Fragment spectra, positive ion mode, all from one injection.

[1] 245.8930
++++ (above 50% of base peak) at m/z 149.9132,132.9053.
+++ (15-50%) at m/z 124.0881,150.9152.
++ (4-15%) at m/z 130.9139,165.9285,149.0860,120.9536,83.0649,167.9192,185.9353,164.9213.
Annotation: Likely inorganic or metal-containing ion. (p = 0.65). Retention 30 s.

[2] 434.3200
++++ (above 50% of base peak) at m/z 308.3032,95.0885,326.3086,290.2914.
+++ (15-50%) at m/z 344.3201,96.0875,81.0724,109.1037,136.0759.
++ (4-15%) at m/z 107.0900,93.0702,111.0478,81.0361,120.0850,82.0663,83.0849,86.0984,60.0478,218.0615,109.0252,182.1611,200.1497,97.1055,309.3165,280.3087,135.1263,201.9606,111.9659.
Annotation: By mass alone: 93.0702 C7H9+, 82.0663 C5H8N+. Retention 66 s.

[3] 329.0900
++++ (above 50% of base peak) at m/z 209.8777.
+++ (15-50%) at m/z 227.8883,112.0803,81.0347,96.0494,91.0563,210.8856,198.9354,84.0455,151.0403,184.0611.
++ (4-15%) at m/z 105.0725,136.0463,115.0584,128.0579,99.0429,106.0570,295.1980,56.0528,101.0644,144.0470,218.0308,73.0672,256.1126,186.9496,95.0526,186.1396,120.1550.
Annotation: By mass alone: 84.0455 C4H6NO+, 81.0347 C5H5O+. Commonly read as 84.0455 (glutamate or glutamine fragment), though other structures fit. Retention 81 s.

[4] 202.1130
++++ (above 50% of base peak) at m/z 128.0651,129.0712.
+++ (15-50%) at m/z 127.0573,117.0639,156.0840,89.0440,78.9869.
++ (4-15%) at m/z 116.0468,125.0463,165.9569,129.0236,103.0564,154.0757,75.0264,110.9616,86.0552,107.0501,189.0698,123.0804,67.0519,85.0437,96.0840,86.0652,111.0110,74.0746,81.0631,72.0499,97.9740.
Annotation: By mass alone: 129.0712 C10H9+. Retention 85 s.

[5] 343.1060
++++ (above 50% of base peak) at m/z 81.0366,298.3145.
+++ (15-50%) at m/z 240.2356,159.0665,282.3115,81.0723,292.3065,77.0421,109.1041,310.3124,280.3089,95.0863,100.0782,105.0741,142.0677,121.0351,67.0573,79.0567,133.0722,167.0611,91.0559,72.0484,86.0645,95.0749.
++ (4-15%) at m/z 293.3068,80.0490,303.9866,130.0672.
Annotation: By mass alone: 159.0665 C7H11O4+, 95.0863 C7H11+. Retention 90 s.

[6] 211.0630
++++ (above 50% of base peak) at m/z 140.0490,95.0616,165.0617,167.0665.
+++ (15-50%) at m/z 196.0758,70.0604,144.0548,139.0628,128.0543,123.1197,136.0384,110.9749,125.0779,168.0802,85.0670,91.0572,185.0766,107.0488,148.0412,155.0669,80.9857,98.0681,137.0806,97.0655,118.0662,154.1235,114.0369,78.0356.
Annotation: By mass alone: 118.0662 C8H8N+, 97.0655 C6H9O+, 95.0616 C5H7N2+. Retention 92 s.

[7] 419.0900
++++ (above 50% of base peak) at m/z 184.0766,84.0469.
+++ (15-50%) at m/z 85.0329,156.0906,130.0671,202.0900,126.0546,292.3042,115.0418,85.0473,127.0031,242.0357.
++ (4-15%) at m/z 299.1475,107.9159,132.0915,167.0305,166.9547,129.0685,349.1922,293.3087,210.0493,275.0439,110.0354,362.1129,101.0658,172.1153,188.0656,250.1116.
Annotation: By mass alone: 127.0031 C5H3O4+, 110.0354 C4H4N3O+. Retention 98 s.

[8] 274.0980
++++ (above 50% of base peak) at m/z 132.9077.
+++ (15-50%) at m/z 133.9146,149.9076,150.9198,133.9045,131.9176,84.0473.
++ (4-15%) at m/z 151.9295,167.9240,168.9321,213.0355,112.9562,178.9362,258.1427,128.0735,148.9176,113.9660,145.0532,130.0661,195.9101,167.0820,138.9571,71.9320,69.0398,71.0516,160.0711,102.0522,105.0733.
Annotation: By mass alone: 130.0661 C9H8N+. Retention 106 s.

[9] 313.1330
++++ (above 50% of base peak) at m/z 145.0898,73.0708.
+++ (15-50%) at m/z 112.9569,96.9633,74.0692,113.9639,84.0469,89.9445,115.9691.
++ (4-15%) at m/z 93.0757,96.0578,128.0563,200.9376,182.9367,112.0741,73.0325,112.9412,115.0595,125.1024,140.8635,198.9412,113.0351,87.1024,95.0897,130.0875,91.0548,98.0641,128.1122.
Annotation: By mass alone: 130.0875 C6H12NO2+, 113.0351 C4H5N2O2+, 91.0548 C7H7+. Retention 139 s.

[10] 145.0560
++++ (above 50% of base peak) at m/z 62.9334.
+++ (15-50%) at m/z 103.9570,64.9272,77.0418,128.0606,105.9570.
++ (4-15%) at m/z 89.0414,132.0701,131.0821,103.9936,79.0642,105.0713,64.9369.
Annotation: Unassigned. Retention 188 s.

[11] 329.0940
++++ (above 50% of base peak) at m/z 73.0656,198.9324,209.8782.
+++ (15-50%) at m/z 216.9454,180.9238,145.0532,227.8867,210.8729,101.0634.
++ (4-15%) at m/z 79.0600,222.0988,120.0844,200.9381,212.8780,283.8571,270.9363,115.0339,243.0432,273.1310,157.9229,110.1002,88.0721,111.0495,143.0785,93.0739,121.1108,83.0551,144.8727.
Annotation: By mass alone: 73.0656 C4H9O+. Retention 204 s.

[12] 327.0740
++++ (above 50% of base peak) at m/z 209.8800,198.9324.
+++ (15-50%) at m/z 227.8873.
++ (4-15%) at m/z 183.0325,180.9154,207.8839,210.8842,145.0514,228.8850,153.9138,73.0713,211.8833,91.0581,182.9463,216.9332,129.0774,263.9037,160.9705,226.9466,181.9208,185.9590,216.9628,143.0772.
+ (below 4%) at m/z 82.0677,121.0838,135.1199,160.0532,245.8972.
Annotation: Likely inorganic or metal-containing ion. (p = 0.65). Retention 227 s.

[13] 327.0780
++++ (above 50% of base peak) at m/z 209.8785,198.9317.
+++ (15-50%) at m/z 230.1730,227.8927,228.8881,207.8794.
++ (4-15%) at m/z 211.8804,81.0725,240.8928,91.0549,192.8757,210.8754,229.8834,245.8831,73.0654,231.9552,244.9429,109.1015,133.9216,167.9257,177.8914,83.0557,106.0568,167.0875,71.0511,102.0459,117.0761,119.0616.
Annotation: By mass alone: 109.1015 C8H13+, 91.0549 C7H7+, 73.0654 C4H9O+. Retention 229 s.

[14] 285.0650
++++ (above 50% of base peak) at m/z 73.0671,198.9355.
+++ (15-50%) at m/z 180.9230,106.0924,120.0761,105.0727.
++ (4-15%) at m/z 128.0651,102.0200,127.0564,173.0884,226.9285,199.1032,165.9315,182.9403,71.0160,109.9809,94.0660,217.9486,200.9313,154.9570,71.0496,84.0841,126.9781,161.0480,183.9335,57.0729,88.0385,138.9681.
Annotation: By mass alone: 102.0200 C3H4NO3+, 94.0660 C6H8N+, 71.0496 C4H7O+. Retention 235 s.

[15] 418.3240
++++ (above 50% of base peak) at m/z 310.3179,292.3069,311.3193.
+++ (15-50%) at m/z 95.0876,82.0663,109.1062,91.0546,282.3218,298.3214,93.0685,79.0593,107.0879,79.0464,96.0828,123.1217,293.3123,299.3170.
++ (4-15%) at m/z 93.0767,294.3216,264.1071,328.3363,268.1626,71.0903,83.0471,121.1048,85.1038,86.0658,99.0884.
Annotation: By mass alone: 91.0546 C7H7+, 82.0663 C5H8N+. Commonly read as 91.0546 (benzyl or tropylium), though other structures fit. Retention 242 s.

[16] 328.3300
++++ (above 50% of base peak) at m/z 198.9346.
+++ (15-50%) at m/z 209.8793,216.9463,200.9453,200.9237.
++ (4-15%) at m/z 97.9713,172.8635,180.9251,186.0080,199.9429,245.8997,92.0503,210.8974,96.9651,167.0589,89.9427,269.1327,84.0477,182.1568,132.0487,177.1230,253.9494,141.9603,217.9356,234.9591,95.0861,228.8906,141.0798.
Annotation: By mass alone: 95.0861 C7H11+, 92.0503 C6H6N+. Retention 243 s.

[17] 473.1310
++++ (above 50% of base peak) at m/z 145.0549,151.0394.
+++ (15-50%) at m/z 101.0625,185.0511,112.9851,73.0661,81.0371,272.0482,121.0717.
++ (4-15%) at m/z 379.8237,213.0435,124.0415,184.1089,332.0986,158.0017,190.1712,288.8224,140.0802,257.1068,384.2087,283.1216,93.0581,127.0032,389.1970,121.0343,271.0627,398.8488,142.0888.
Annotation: By mass alone: 127.0032 C5H3O4+. Retention 253 s.

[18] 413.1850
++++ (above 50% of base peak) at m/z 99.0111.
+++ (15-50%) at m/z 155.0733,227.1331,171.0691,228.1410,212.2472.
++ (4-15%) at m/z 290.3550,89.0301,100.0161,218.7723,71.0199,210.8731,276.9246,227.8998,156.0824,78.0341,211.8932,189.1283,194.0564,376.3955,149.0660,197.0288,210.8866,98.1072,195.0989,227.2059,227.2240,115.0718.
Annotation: By mass alone: 156.0824 C11H10N+, 78.0341 C5H4N+. Retention 257 s.

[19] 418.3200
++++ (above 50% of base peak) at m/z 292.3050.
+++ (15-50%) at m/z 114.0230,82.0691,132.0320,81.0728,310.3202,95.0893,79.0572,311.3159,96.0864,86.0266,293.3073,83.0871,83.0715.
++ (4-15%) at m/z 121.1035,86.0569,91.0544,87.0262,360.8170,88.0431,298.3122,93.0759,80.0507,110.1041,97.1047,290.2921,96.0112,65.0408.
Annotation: By mass alone: 91.0544 C7H7+, 80.0507 C5H6N+. Retention 293 s.

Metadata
Source: Bacillus velezensis and Rhizoctonia solani
Instrument: Xevo G2 Q-Tof
Preparation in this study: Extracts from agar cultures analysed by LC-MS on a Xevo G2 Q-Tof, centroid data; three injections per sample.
Treatment: co-culture with R. solani
Setting: co-culture zone, pathogen side
Project: Cocultivos B. velezensis contra patogenos B. glumae, G. graminis y R. solani
